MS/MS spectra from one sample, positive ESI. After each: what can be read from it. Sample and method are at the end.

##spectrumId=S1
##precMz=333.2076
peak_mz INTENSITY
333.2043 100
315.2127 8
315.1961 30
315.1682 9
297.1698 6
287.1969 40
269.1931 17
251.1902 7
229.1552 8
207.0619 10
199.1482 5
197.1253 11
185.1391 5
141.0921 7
Ion formula probably C20H29O4+. Retention 16.5 min.

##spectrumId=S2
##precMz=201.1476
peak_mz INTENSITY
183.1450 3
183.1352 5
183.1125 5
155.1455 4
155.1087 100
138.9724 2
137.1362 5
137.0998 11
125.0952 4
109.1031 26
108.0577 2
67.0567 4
Ion formula probably C11H21O3+. This scan alone may not settle the call. Retention 16.5 min.
Peak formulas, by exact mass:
  155.1087 = C9H15O2+
  125.0952 = C8H13O+
  109.1031 = C8H13+
Candidates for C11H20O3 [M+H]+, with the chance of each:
  9-acetyl pelargonic acid, CC(=O)CCCCCCCCC(=O)O 0.13
  none of these 0.87

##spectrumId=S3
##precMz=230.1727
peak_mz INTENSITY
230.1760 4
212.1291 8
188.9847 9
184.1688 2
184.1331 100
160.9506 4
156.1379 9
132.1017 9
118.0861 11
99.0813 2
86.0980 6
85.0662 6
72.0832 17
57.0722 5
Ion C12H24NO3+, likely [M+H]+ of C12H23NO3; structure open. Retention 16.5 min.
Peak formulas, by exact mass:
  230.1760 = precursor
  184.1331 = C10H18NO2+
  156.1379 = C9H18NO+
  132.1017 = C6H14NO2+
  118.0861 = C5H12NO2+
  86.0980 = C5H12N+
  85.0662 = C5H9O+

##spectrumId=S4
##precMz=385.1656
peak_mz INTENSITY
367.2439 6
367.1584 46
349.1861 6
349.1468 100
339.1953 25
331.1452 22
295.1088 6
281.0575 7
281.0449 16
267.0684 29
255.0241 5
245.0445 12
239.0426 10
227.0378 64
Mass differences fit H2O to 367.1584, 2 H2O to 349.1468. Formula candidates: C23H21N4O2+ (60% of fragment height). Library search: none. Retention 16.5 min.

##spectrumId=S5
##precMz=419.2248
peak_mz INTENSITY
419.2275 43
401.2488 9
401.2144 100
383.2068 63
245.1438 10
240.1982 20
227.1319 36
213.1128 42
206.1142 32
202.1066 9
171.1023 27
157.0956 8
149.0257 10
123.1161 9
Mass differences fit H2O to 401.2144, 2 H2O to 383.2068. Formula: undetermined. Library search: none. Retention 16.5 min.

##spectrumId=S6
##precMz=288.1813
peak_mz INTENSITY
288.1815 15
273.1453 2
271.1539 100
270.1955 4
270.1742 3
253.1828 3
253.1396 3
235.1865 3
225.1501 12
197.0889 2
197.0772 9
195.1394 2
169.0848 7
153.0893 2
Ion formula probably C14H26NO5+. Another ion of the same compound would help confirm this. Retention 16.6 min.
Peak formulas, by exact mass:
  288.1815 = precursor
  271.1539 = C14H23O5+
  225.1501 = C13H21O3+

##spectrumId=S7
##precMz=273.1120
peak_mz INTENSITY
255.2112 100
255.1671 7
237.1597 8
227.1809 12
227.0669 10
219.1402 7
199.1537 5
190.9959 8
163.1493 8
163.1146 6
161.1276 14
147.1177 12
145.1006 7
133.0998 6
Low-mass fragments fit 147.1177 C11H15+. Formula: undetermined. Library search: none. Retention 16.6 min.

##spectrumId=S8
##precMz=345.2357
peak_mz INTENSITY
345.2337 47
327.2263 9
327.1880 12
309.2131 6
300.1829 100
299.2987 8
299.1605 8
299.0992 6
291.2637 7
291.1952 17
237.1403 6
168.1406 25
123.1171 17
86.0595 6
Formula candidates: C17H33N2O5+ (49% of fragment height). The first would be C17H32N2O5 as [M+H]+. If C17H33N2O5+: fragment formulas: 327.2263 C17H31N2O4+, 300.1829 C15H26NO5+, 291.1952 C13H27N2O5+, 168.1406 C10H18NO+, 123.1171 C9H15+, 86.0595 C4H8NO+. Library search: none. Retention 16.6 min.

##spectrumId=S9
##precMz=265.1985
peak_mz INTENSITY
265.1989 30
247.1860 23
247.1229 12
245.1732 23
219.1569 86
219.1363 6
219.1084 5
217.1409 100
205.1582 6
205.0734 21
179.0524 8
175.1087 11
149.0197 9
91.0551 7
Mass differences fit C2H6O to 219.1569. Low-mass fragments fit 91.0551 C7H7+. Formula: undetermined. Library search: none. Retention 16.6 min.

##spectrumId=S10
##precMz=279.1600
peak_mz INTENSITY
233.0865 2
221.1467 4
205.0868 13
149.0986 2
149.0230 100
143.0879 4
[M+H]+ of C16H22O4; a weak lead is Dibutyl phthalate, CCCCOC(=O)c1ccccc1C(=O)OCCCC or something close to it. Class: Benzene and substituted derivatives. Retention 16.6 min.
Peak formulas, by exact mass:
  205.0868 = C12H13O3+
  149.0230 = C8H5O3+
Candidates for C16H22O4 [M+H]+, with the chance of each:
  Dibutyl phthalate, CCCCOC(=O)c1ccccc1C(=O)OCCCC 0.53
  Butyl isobutyl phthalate, CCCCOC(=O)c1ccccc1C(=O)OCC(C)C 0.09
  Octyl hydrogen phthalate, CCCCCCCCOC(=O)c1ccccc1C(=O)O 0.05
  none of these 0.33

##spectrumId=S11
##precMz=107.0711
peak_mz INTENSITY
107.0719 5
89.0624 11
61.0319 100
Ion formula C4H11O3+; adduct and structure open. This scan alone may not settle the call. Much of the strong signal is not assigned to this ion. Retention 16.6 min.

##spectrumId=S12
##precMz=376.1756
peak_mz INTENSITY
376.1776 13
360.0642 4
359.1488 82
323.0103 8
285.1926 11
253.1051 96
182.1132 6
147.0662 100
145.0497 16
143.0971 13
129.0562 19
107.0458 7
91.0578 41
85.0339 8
Ion formula probably C20H26NO6+. The call may need more than this one scan. Retention 16.6 min.
Peak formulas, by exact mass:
  376.1776 = precursor
  359.1488 = C20H23O6+
  147.0662 = C6H11O4+
  145.0497 = C6H9O4+
  129.0562 = C6H9O3+

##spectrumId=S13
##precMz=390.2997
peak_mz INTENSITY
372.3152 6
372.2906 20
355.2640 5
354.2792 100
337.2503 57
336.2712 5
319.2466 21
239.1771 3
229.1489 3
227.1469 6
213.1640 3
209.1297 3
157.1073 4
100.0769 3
Ion formula probably C24H40NO3+. Another ion of the same compound would help confirm this. Retention 16.7 min.
Peak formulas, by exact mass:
  372.2906 = C24H38NO2+
  355.2640 = C24H35O2+
  354.2792 = C24H36NO+
  336.2712 = C24H34N+

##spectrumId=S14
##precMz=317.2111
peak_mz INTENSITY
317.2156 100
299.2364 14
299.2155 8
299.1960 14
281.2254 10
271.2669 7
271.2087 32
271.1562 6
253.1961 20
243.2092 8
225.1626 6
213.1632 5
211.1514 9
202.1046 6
Ion C20H29O3+, likely [M+H]+ of C20H28O3; structure open. Retention 16.7 min.

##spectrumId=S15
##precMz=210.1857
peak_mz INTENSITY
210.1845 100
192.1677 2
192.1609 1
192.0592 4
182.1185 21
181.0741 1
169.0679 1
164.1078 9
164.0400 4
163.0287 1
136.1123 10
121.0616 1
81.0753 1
Ion formula probably C13H24NO+. Another ion of the same compound would help confirm this. Retention 16.7 min.

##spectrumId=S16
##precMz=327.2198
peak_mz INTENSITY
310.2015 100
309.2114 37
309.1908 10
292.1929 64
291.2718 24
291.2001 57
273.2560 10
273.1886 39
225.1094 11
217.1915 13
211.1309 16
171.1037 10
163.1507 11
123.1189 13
Ion formula C18H31O5+; adduct and structure open. This scan alone may not settle the call. Retention 16.9 min.

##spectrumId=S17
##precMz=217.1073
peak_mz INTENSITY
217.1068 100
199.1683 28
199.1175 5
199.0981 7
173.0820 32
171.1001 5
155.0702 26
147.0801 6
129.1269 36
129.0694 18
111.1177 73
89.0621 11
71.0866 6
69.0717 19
Ion formula probably C10H17O5+. The call may need more than this one scan. Retention 16.9 min.
Peak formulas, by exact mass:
  217.1068 = precursor
  199.0981 = C10H15O4+
  173.0820 = C8H13O4+
  155.0702 = C8H11O3+
  129.1269 = C8H17O+
  111.1177 = C8H15+
  71.0866 = C5H11+
  69.0717 = C5H9+
Candidates, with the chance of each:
  Lactone G (AA-DEG), O=C1CCCCC(=O)OCCOCCO1 as [M+H]+ 0.17
  bis(2-hydroxyethyl) hexanedioate, O=C(CCCCC(=O)OCCO)OCCO as [M+H-H2O]+ 0.05
  none of these 0.78

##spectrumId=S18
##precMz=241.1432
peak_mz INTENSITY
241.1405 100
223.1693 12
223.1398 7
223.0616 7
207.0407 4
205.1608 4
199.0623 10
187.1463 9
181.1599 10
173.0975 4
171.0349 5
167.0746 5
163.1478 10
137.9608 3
Ion formula probably C11H22NaO4+. Another ion of the same compound would help confirm this. Retention 16.9 min.

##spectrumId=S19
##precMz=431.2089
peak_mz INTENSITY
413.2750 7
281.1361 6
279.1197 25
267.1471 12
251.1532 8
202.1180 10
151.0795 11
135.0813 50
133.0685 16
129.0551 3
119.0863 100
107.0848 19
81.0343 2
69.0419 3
Ion formula probably C24H31O7+. Retention 17.0 min.
Peak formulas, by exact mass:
  281.1361 = C22H17+
  267.1471 = C11H23O7+
  135.0813 = C9H11O+
  119.0863 = C9H11+
  107.0848 = C8H11+

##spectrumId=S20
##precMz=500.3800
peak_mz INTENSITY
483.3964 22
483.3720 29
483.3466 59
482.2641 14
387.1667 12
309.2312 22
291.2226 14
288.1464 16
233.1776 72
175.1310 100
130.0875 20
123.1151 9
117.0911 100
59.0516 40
Ion formula C24H54NO9+; adduct and structure open. Another ion of the same compound would help confirm this. Retention 17.0 min.

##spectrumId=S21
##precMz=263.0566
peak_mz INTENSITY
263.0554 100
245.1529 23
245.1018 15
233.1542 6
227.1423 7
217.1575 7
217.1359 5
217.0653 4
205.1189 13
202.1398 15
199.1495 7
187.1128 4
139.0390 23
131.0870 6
Formula: undetermined. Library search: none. Retention 17.0 min.

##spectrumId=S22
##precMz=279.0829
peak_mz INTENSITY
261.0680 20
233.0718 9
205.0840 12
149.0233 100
Mass differences fit C2H2O3 to 205.0840. Formula candidates: C9H15N2O8+ (52% of fragment height). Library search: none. Retention 17.0 min.

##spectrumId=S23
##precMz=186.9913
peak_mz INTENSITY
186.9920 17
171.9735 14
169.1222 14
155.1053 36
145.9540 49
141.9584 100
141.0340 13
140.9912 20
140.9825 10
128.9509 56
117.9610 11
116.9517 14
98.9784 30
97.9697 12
Reads as inorganic or metal-containing ion. Retention 17.3 min.

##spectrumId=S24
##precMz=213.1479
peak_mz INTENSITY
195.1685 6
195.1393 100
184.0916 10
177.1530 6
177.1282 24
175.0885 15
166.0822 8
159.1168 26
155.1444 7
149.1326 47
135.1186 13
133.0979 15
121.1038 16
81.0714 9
Ion C12H21O3+, likely [M+H]+ of C12H20O3; structure open. Retention 17.3 min.
Peak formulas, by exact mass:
  195.1393 = C12H19O2+
  177.1282 = C12H17O+
  159.1168 = C12H15+
  155.1444 = C10H19O+
  149.1326 = C11H17+
  135.1186 = C10H15+
  81.0714 = C6H9+
Candidates, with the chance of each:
  Dodecanedioic acid, O=C(O)CCCCCCCCCCC(=O)O as [M+H-H2O]+ 0.17
  oxacyclotridecane-2,9-dione, O=C1CCCCCCC(=O)OCCCC1 as [M+H]+ 0.05
  none of these 0.78

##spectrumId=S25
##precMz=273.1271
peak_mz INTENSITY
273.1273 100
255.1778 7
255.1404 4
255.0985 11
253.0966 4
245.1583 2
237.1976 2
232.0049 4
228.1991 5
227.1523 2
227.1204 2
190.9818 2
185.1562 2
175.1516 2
Mass differences fit H3PO4 to 175.1516. Formula: undetermined. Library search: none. Retention 17.3 min.

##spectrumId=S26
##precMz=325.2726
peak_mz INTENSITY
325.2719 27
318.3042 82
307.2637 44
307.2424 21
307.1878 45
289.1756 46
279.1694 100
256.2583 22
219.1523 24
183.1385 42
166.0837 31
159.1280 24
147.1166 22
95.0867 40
Ion formula probably C20H37O3+. This scan alone may not settle the call. Much of the strong signal is not assigned to this ion. Retention 17.3 min.

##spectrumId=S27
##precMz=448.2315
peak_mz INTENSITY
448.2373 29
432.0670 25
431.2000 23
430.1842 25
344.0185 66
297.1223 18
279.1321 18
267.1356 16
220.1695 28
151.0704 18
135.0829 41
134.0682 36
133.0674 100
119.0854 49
Ion formula probably C24H34NO7+. Much of the strong signal is not assigned to this ion. Retention 17.3 min.

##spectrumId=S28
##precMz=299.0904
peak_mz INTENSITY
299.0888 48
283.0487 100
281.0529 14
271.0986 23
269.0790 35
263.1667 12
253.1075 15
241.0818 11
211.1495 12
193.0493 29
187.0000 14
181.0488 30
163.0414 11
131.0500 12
Ion formula probably C17H15O5+. This scan alone may not settle the call. Retention 17.4 min.

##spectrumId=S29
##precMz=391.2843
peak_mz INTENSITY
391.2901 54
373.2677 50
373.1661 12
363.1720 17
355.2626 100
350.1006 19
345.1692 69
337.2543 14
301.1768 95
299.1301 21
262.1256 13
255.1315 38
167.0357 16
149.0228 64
Mass differences fit 2 H2O to 355.2626, 3 H2O to 337.2543. Formula: undetermined. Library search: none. Retention 17.5 min.

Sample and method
MS platform: TripleTOF 5600
Run details: run type: pooled QC; method: TripleTOF 5600+ positive, Phenyl-Hexyl nanoLC
Data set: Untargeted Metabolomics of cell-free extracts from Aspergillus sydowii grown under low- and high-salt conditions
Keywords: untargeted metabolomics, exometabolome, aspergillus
